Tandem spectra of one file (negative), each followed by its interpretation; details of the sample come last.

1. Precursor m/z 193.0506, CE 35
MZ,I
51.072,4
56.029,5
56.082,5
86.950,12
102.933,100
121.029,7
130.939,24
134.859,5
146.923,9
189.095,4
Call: Best ion formula, uncertain: C10H9O4-. Much of the strong signal is not assigned to this ion. The spectrum may be mixed. Eluted at 5.7 min.

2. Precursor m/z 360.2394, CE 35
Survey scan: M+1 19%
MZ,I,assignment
74.024,100,C2H4NO2-
89.024,6,C3H5O3-
120.858,4,
198.961,5,
221.106,4,
277.929,5,
284.976,4,
330.040,4,
339.172,5,
360.239,50,C18H34NO6- (precursor)
Call: Best ion formula, uncertain: C18H34NO6-. Eluted at 8.6 min.

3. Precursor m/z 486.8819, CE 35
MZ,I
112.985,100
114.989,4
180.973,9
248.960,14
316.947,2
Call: Reads as inorganic or metal-containing ion. Eluted at 0.6 min.

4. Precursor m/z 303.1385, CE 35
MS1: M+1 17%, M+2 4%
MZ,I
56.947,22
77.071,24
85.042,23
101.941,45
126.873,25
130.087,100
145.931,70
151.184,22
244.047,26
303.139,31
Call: No confident match or formula. Eluted at 8.2 min.

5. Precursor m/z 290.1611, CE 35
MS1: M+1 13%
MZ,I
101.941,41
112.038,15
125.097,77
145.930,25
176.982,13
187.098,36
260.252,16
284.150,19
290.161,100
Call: Best ion formula, uncertain: C13H24NO6-. Eluted at 7.6 min.

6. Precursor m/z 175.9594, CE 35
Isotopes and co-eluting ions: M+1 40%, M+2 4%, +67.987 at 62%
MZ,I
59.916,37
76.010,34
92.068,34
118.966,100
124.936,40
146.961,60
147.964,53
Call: Reads as inorganic or metal-containing ion. Eluted at 0.6 min.

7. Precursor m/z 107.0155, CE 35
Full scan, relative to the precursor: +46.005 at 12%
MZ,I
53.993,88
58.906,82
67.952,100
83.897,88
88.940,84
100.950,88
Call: Reads as inorganic or metal-containing ion. Eluted at 2.7 min.

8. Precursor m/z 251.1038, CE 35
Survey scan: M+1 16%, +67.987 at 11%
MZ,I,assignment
107.037,100,C6H5NO-•
117.953,24,
149.968,21,
149.975,30,
149.983,54,
149.991,43,
149.999,36,
150.007,32,
207.114,75,C11H15N2O2-
251.104,37,C12H15N2O4- (precursor)
Call: C12H15N2O4-; most likely C12H16N2O4 as [M-H]-. No structure assigned. Eluted at 6.3 min.
Ranked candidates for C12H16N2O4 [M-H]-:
5-(butylcarbamoylamino)-2-hydroxybenzoic acid, CCCCNC(=O)Nc1ccc(O)c(C(=O)O)c1 (0.11)
something else (0.89)

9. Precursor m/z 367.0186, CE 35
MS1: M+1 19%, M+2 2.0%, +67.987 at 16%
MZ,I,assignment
96.960,13,
199.051,5,C11H7N2O2-
209.035,21,
211.051,30,C12H7N2O2-
237.030,100,
255.041,33,C13H7N2O4-
286.333,5,
299.030,57,
343.352,5,
344.128,5,
Call: C15H8N2NaO8-; most likely C14H8N2O6 as [M-H+HCOONa]-. No structure assigned. Another ion of the same compound would help confirm this. Eluted at 8.9 min.

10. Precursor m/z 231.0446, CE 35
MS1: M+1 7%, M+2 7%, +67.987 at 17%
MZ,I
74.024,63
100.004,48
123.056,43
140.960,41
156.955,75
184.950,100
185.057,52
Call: C8H11N2O4S-; most likely C8H12N2O4S as [M-H]-. No structure assigned. Much of the strong signal is not assigned to this ion. Eluted at 4.2 min.

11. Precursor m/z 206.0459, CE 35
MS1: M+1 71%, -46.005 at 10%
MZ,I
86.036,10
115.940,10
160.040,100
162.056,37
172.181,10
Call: Mass differences fit CO2 to 162.056, CH2O2 to 160.040. Eluted at 5.0 min.

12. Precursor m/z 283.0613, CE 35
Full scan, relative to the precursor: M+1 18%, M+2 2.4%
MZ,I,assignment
92.861,7,
185.060,9,C12H9O2-
267.030,15,
268.037,78,C15H8O5-•
268.298,9,
283.061,100,C16H11O5- (precursor)
Call: [M-H]- of C16H12O5; a weak lead is Oroxylin A, COc1c(O)cc2oc(-c3ccccc3)cc(=O)c2c1O or something close to it. Eluted at 9.6 min.
Ranked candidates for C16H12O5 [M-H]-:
Oroxylin A, COc1c(O)cc2oc(-c3ccccc3)cc(=O)c2c1O (0.30)
Prunetin, COc1cc(O)c2c(=O)c(-c3ccc(O)cc3)coc2c1 (0.05)
biochanin A, COc1ccc(-c2coc3cc(O)cc(O)c3c2=O)cc1 (0.05)
something else (0.60)

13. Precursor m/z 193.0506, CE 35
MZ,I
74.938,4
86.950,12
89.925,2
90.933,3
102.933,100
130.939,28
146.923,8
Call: Best ion formula, uncertain: C10H9O4-. Much of the strong signal is not assigned to this ion. The spectrum may be mixed. Eluted at 0.3 min.

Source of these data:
Source: Homo sapiens
Acquired on: Thermo Fusion Tribrid Orbitrap
Preparation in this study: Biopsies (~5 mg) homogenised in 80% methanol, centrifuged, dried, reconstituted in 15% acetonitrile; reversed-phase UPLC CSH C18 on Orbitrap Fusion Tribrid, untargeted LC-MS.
Run details: material: colon biopsy; treatment: before FMT-AID; clinical group: ulcerative colitis; chromatography: Reversed phase; ACQUITY UPLC CSH C18 (100 x 1 mm, 1.7 um); factor: Pre-FMT
Dataset: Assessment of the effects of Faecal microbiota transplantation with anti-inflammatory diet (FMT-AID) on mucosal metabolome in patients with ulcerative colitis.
